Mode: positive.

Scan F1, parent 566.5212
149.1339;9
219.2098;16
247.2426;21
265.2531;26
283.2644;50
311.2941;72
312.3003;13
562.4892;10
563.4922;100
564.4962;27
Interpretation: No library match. No confident formula. Eluted at 560 s.

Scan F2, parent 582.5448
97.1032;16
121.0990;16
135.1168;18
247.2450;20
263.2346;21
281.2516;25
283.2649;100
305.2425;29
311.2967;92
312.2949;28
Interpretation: Best ion formula, uncertain: C36H72NO4+. (p = 0.84). Eluted at 560 s.

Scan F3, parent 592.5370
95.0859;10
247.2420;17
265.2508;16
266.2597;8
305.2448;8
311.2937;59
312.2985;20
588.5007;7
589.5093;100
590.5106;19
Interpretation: Best ion formula, uncertain: C38H71O4+. The selected precursor is its M+1 isotope peak. Eluted at 560 s.

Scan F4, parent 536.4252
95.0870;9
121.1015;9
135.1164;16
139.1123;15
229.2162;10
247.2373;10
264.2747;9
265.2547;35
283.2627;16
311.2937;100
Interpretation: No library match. No confident formula. Low-mass fragments fit 121.1015 C9H13+. Eluted at 562 s.

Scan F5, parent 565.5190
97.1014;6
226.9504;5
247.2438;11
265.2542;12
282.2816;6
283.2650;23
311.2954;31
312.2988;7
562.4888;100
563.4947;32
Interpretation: Fragment formulas: 311.2954 C20H39O2+, 283.2650 C18H35O2+. The ion is C36H69O4+. Much of the strong signal is not assigned to this ion. Eluted at 563 s.

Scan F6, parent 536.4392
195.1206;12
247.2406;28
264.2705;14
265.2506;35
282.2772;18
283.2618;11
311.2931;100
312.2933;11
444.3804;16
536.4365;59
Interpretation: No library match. No confident formula. Eluted at 563 s.

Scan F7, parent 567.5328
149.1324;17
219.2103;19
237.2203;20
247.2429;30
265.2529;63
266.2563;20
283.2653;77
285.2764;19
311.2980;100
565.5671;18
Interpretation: Best ion formula, uncertain: C36H71O4+. (p = 0.83). Eluted at 564 s.

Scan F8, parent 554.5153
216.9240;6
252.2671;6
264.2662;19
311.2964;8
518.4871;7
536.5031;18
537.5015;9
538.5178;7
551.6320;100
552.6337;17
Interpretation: The ion is C34H68NO4+. Much of the strong signal is not assigned to this ion. Eluted at 564 s.

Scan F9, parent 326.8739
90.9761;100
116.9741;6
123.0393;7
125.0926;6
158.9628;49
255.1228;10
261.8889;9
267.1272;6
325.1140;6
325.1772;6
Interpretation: Reads as inorganic or metal-containing ion. (p = 0.80). Eluted at 572 s.

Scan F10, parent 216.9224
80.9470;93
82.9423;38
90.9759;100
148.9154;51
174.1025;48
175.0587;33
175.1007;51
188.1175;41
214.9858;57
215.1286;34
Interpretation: Best ion formula, uncertain: C5H4Cl3O3+. This scan alone may not settle the call. Eluted at 573 s.

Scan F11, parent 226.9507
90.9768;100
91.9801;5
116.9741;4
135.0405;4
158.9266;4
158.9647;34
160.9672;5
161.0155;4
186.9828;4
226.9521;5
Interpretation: Reads as salt cluster ion (C3HO4F3Na3+). This scan alone may not settle the call. (p = 0.95). Eluted at 575 s.

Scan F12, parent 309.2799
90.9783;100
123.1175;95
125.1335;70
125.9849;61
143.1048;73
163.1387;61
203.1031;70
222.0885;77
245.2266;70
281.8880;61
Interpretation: Best ion formula, uncertain: C20H37O2+. This scan alone may not settle the call. Eluted at 581 s.

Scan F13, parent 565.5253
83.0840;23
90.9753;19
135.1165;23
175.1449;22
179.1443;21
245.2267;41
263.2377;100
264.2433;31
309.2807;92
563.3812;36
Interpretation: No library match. No confident formula. Low-mass fragments fit 135.1165 C10H15+. Eluted at 585 s.

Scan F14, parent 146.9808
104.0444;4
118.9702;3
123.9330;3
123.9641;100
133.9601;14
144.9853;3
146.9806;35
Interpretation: Reads as inorganic or metal-containing ion. (p = 0.80). Eluted at 587 s.

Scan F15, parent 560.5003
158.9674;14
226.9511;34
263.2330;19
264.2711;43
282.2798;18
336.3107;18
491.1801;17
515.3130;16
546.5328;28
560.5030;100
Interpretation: Best ion formula, uncertain: C36H66NO3+. This scan alone may not settle the call. Eluted at 587 s.

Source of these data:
Organism or sample type: Homo sapiens
Acquired on: impact
Run details: time: day 6; material: feces; extract: ethanol-water (9:1); clinical group: healthy; method: C18 reverse phase, ESI positive, Maxis Impact HD
Data set: Malawi Legume Study
